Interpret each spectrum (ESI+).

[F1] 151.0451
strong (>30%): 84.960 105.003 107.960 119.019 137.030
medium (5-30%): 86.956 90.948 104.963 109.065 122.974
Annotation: Mass differences fit CH4O to 119.019, C2H6O to 105.003. Retention time: 23.5 min.

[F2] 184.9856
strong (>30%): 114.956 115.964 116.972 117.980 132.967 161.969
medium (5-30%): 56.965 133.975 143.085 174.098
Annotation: Reads as inorganic or metal-containing ion. Retention time: 23.5 min.

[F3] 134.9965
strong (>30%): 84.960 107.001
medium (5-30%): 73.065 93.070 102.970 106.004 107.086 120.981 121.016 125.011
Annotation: Reads as metal adduct ion. Retention time: 23.5 min.

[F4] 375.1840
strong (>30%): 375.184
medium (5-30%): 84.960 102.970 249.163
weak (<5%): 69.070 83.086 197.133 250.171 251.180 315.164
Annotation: Low-mass fragments fit 83.086 C6H11+, 69.070 C5H9+. Retention time: 23.5 min.

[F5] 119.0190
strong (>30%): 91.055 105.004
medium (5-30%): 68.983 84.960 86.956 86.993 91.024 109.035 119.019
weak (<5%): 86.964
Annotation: Reads as magnesium adduct ion (MgC2H7O4+). Retention time: 23.5 min.

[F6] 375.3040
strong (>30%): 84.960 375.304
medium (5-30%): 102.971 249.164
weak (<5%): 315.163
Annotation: Best ion formula, uncertain: C28H39+. This ion alone may not settle the call. Retention time: 23.5 min.

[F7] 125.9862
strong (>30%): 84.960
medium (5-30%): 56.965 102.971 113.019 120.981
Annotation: Reads as calcium adduct ion (CaC3H4NO2+). Retention time: 23.5 min.

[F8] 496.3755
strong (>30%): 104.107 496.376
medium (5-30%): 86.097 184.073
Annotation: Likely the lipid LPC O-17:0 (C25H54NO6P, [M+H]+). Retention time: 23.5 min.
Assigned peaks: 86.097 C5H12N+ | 104.107 C5H14NO+ | 184.073 C5H15NO4P+ | 496.376 C25H55NO6P+ precursor

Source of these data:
Sample origin: Pavona decussata
Mass spectrometer: ThermoTM Q-ExactiveTM mass spectrometer
Preparation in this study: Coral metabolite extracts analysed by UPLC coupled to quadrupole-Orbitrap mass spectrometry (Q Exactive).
Material: coral
Dataset: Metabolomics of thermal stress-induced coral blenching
